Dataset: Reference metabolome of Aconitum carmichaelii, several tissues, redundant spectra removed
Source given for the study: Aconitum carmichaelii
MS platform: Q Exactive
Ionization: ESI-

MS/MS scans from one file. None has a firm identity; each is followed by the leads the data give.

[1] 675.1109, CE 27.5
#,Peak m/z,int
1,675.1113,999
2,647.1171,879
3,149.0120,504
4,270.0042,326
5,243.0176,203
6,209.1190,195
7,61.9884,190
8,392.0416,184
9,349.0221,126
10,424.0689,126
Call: Losses from the precursor: CO to 647.1171.

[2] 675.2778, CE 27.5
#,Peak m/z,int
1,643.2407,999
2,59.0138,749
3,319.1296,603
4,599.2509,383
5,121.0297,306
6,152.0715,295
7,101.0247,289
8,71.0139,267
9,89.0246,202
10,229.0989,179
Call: Fragments with one fitting formula: 101.0247 C4H5O3-, 89.0246 C3H5O3-, 71.0139 C3H3O2-, 59.0138 C2H3O2-. Often a marker: 89.0246 (lactate); isomers are possible.

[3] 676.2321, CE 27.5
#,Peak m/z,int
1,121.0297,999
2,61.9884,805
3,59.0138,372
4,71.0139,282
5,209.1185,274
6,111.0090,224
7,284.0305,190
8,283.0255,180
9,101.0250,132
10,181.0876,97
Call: Fragments with one fitting formula: 111.0090 C5H3O3-, 101.0250 C4H5O3-, 71.0139 C3H3O2-, 59.0138 C2H3O2-. Ranked ion formulas (unconfirmed): C36H39NO10P- 0.09.

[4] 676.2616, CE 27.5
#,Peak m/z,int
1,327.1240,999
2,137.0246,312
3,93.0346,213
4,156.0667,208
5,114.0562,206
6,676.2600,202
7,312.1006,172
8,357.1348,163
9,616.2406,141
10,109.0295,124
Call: Losses from the precursor: C2H4O2 to 616.2406. Ranked ion formulas (unconfirmed): C33H42NO14- 0.57. The first would be C33H43NO14 as [M-H]-. Assuming C33H42NO14-: fragments: 616.2406 C31H38NO12-, 357.1348 C20H21O6-, 327.1240 C19H19O5-, 156.0667 C7H10NO3-, 137.0246 C7H5O3-, 114.0562 C5H8NO2-, 109.0295 C6H5O2-, 93.0346 C6H5O-.

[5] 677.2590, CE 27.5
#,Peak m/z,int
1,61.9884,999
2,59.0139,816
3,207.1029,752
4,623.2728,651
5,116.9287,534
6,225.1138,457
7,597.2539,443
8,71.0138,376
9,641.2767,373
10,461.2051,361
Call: Fragments with one fitting formula: 71.0138 C3H3O2-, 59.0139 C2H3O2-.

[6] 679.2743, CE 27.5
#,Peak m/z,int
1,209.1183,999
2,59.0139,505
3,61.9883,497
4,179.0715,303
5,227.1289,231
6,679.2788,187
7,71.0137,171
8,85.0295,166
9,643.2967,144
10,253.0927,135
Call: Losses from the precursor: HCl to 643.2967. Fragments with one fitting formula: 85.0295 C4H5O2-, 71.0137 C3H3O2-, 59.0139 C2H3O2-. Ranked ion formulas (unconfirmed): C25H47N2O19- 0.11.

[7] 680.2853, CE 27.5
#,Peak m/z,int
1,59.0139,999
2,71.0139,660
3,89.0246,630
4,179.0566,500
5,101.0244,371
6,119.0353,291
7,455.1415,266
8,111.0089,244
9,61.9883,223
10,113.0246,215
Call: Fragments with one fitting formula: 113.0246 C5H5O3-, 111.0089 C5H3O3-, 101.0244 C4H5O3-, 89.0246 C3H5O3-, 71.0139 C3H3O2-, 59.0139 C2H3O2-. Often a marker: 113.0246 (hexuronic acid or hexose fragment), 89.0246 (lactate); isomers are possible. Ranked ion formulas (unconfirmed): C32H46N3O11S- 0.14.

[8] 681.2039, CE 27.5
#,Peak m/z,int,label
1,519.1125,999,
2,313.0357,872,C16H9O7-
3,681.2030,479,C31H37O17- (precursor)
4,315.0513,436,C16H11O7-
5,270.0172,313,
6,242.0221,276,
7,476.0965,262,C22H20O12-•
8,314.0427,232,C16H10O7-•
9,59.0139,204,C2H3O2-
10,300.0280,197,C15H8O7-•
Call: Ion C31H37O17-, likely [M-H]- of C31H38O17; structure open. Confidence 0.84.

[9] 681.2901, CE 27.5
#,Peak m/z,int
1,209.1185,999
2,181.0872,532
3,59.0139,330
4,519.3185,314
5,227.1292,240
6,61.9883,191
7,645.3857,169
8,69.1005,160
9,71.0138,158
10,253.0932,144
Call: Fragments with one fitting formula: 71.0138 C3H3O2-, 59.0139 C2H3O2-.

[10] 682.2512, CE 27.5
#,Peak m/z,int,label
1,121.0297,999,C7H5O2-
2,150.0925,115,C9H12NO-
3,135.0454,65,C8H7O2-
Call: Tentative composition C35H40NO13-. Confidence 0.72.

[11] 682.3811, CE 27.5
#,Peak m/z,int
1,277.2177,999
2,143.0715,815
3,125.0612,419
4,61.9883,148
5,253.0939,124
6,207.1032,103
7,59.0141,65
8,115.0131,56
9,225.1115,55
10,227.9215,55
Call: Fragments with one fitting formula: 143.0715 C7H11O3-, 125.0612 C7H9O2-, 59.0141 C2H3O2-.

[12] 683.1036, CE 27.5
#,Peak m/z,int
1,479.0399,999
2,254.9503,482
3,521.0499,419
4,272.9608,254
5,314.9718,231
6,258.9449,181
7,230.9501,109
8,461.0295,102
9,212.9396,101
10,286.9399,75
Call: Reads as inorganic or metal-containing ion. Confidence 0.65.

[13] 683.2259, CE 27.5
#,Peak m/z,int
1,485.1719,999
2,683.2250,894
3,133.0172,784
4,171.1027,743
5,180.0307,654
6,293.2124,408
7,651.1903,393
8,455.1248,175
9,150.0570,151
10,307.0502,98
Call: Fragments with one fitting formula: 171.1027 C9H15O3-.

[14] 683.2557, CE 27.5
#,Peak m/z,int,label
1,683.2558,999,C32H43O16- (precursor)
2,521.2031,991,C26H33O11-
3,59.0138,654,C2H3O2-
4,359.1499,506,C20H23O6-
5,71.0139,450,C3H3O2-
6,101.0245,235,C4H5O3-
7,344.1264,223,C19H20O6-•
8,89.0245,181,C3H5O3-
9,85.0295,151,C4H5O2-
10,113.0247,128,C5H5O3-
Call: Tentatively COc1cc(C2c3cc(O)c(OC)cc3CC(CO)C2COC2OC(CO)C(O)C(O)C2OC2OC(CO)C(O)C(O)C2O)ccc1O or a related isomer (C32H44O16, [M-H]-). Likely class: Lignan glycosides. Confidence 0.51.
Structure candidates for C32H44O16 [M-H]-, most likely first: COc1cc(C2c3cc(O)c(OC)cc3CC(CO)C2COC2OC(CO)C(O)C(O)C2OC2OC(CO)C(O)C(O)C2O)ccc1O: 26% | COc1cc(C2c3cc(O)c(OC)cc3CC(CO)C2COC2OC(COC3OC(CO)C(O)C(O)C3O)C(O)C(O)C2O)ccc1O (in silico): 3% | COc1cc(C2c3cc(O)c(OC)cc3CC(COC3OC(CO)C(O)C(O)C3OC3OC(CO)C(O)C(O)C3O)C2CO)ccc1O (in silico): 3% | not listed: 68%

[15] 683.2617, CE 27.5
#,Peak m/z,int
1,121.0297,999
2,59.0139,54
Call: Fragments with one fitting formula: 59.0139 C2H3O2-. Ranked ion formulas (unconfirmed): C26H43N4O17- 0.15.

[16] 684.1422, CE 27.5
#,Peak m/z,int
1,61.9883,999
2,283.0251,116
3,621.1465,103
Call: Ranked ion formulas (unconfirmed): C28H30NO19- 0.76.

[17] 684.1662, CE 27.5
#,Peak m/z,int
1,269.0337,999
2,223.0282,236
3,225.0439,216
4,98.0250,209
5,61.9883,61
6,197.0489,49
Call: Ranked ion formulas (unconfirmed): C22H38NO21S- 0.60. Assuming C22H38NO21S-: fragments: 269.0337 C8H13O8S-, 225.0439 C7H13O6S-, 223.0282 C7H11O6S-, 197.0489 C6H13O5S-, 98.0250 C4H4NO2-.

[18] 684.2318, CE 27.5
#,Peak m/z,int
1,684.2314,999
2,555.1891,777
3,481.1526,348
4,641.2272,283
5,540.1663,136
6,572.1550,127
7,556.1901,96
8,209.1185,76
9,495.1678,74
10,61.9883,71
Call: Losses from the precursor: HNCO to 641.2272, C5H7NO3 to 555.1891, C8H13NO5 to 481.1526.

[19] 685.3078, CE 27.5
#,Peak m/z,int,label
1,685.3079,999,C33H49O15- (precursor)
2,197.1185,573,C11H17O3-
3,207.1027,215,C12H15O3-
4,109.0661,155,C7H9O-
5,59.0139,120,C2H3O2-
6,225.1136,108,C12H17O4-
7,179.1080,94,C11H15O2-
8,163.1129,92,C11H15O-
9,71.0139,68,C3H3O2-
10,101.0243,51,C4H5O3-
Call: Ion C33H49O15-, likely [M-H]- of C33H50O15; structure open. Confidence 0.75.

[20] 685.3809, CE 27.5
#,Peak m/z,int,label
1,685.3809,999,C35H57O13- (precursor)
2,150.0688,304,C9H10O2-•
3,523.3279,241,C29H47O8-
4,179.1079,174,C11H15O2-
5,163.0767,69,C10H11O2-
6,477.3234,64,C28H45O6-
7,164.0847,61,C10H12O2-•
8,343.2125,43,C18H31O6-
9,149.0611,21,C9H9O2-
10,364.2264,20,
Call: Tentative composition C35H57O13-. Confidence 0.81.

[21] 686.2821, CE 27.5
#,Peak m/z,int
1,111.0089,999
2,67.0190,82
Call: Fragments with one fitting formula: 111.0089 C5H3O3-, 67.0190 C4H3O-. Ranked ion formulas (unconfirmed): C35H44NO13- 0.49.

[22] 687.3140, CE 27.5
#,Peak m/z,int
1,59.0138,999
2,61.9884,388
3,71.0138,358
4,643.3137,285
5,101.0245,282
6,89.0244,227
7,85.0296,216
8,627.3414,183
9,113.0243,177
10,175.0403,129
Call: Fragments with one fitting formula: 113.0243 C5H5O3-, 101.0245 C4H5O3-, 89.0244 C3H5O3-, 85.0296 C4H5O2-, 71.0138 C3H3O2-, 59.0138 C2H3O2-. Often a marker: 113.0243 (hexuronic acid or hexose fragment), 89.0244 (lactate); isomers are possible. Ranked ion formulas (unconfirmed): C35H47N2O12- 0.10.

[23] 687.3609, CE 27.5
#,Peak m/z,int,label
1,59.0139,999,C2H3O2-
2,627.3391,886,C32H51O12- loss of C2H4O2
3,71.0139,257,C3H3O2-
4,101.0245,206,C4H5O3-
5,85.0296,146,C4H5O2-
6,113.0248,126,C5H5O3-
7,61.9884,113,
8,73.0295,105,C3H5O2-
9,628.3380,99,
10,150.0688,91,
Call: Tentative composition C34H55O14-. Confidence 0.51.

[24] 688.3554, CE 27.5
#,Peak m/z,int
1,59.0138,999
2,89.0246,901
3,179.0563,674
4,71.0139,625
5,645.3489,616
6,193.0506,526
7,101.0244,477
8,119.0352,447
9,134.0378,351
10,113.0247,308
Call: Losses from the precursor: HNCO to 645.3489. Ranked ion formulas (unconfirmed): C33H54NO14- 0.81. Assuming C33H54NO14-: fragment formulas: 645.3489 C32H53O13-, 193.0506 C10H9O4-, 179.0563 C6H11O6-, 119.0352 C4H7O4-, 113.0247 C5H5O3-, 101.0244 C4H5O3-, 89.0246 C3H5O3-, 71.0139 C3H3O2-, 59.0138 C2H3O2-.

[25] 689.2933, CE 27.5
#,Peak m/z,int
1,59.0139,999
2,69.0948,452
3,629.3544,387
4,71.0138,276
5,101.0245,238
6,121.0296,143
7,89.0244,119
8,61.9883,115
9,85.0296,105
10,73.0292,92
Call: Fragments with one fitting formula: 101.0245 C4H5O3-, 89.0244 C3H5O3-, 85.0296 C4H5O2-, 73.0292 C3H5O2-, 71.0138 C3H3O2-, 59.0139 C2H3O2-.

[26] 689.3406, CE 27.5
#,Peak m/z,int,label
1,209.1185,999,C12H17O3-
2,71.0138,504,C3H3O2-
3,171.1027,416,C9H15O3-
4,225.1133,292,C12H17O4-
5,689.3340,188,C33H53O15- (precursor)
6,59.0138,180,C2H3O2-
7,207.1026,165,C12H15O3-
8,201.1127,160,C10H17O4-
9,253.0931,131,C9H17O8-
10,227.1302,124,
Call: Tentative composition C33H53O15-. Confidence 0.81.

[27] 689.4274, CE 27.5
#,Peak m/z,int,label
1,309.2073,999,C18H29O4-
2,209.1184,892,C12H17O3-
3,305.1761,858,C18H25O4-
4,291.1968,669,C18H27O3-
5,171.1030,430,C9H15O3-
6,689.4285,324,C39H61O10- (precursor)
7,671.4151,273,C39H59O9- loss of H2O
8,125.0975,209,C8H13O-
9,163.1131,186,C11H15O-
10,379.2132,178,C21H31O6-
Call: Tentative composition C39H61O10-. Confidence 0.82.

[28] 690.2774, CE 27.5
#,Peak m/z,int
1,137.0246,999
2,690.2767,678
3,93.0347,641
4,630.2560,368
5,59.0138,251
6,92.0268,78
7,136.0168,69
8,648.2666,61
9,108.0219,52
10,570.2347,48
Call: Losses from the precursor: C2H4O2 to 630.2560. Fragments with one fitting formula: 93.0347 C6H5O-, 59.0138 C2H3O2-. Often a marker: 93.0347 (phenolate); isomers are possible. Ranked ion formulas (unconfirmed): C34H44NO14- 0.30.

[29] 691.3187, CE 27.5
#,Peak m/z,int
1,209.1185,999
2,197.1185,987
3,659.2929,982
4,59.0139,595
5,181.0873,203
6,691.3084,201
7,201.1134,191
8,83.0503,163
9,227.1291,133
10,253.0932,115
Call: Losses from the precursor: CH4O to 659.2929. Ranked ion formulas (unconfirmed): C32H51O16- 0.88. Assuming C32H51O16-: fragments: 659.2929 C31H47O15-, 253.0932 C9H17O8-, 227.1291 C12H19O4-, 209.1185 C12H17O3-, 201.1134 C10H17O4-, 197.1185 C11H17O3-, 181.0873 C10H13O3-, 83.0503 C5H7O-, 59.0139 C2H3O2-.

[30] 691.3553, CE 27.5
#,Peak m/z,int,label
1,209.1186,999,C12H17O3-
2,659.2933,326,
3,59.0139,247,C2H3O2-
4,201.1139,159,C10H17O4-
5,227.1291,121,C12H19O4-
6,169.0872,90,C9H13O3-
7,253.0934,71,C9H17O8-
8,123.0818,70,C8H11O-
9,83.0503,67,C5H7O-
10,61.9884,61,
Call: Tentative composition C33H55O15-. Confidence 0.51.

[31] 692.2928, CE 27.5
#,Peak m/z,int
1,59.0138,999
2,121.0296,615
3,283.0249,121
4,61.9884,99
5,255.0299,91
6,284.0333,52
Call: Ranked ion formulas (unconfirmed): C34H46NO14- 0.58. The first would be C34H47NO14 as [M-H]-. Assuming C34H46NO14-: main product ions: 121.0296 C7H5O2-, 59.0138 C2H3O2-.

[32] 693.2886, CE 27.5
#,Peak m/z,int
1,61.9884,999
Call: Ranked ion formulas (unconfirmed): C33H45N2O14- 0.13.

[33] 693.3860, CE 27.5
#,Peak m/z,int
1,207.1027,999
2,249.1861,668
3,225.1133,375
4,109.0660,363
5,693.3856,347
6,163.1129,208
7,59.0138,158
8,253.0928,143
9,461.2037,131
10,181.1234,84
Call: Ranked ion formulas (unconfirmed): C37H57O12- 0.80. The first would be C37H58O12 as [M-H]-. Assuming C37H57O12-: peaks explained: 461.2037 C21H33O11-, 253.0928 C9H17O8-, 249.1861 C16H25O2-, 225.1133 C12H17O4-, 207.1027 C12H15O3-, 181.1234 C11H17O2-, 163.1129 C11H15O-, 109.0660 C7H9O-, 59.0138 C2H3O2-.

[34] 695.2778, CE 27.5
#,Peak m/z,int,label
1,515.2139,999,C24H35O12-
2,59.0139,583,C2H3O2-
3,695.2765,490,C30H47O18- (precursor)
4,71.0139,306,C3H3O2-
5,89.0246,257,C3H5O3-
6,283.1036,255,C10H19O9-
7,101.0245,222,C4H5O3-
8,187.1130,205,C13H15O-
9,113.0246,162,C5H5O3-
10,121.0507,135,C4H9O4-
Call: Ion C30H47O18-, likely [M-H]- of C30H48O18; structure open. Confidence 0.77.
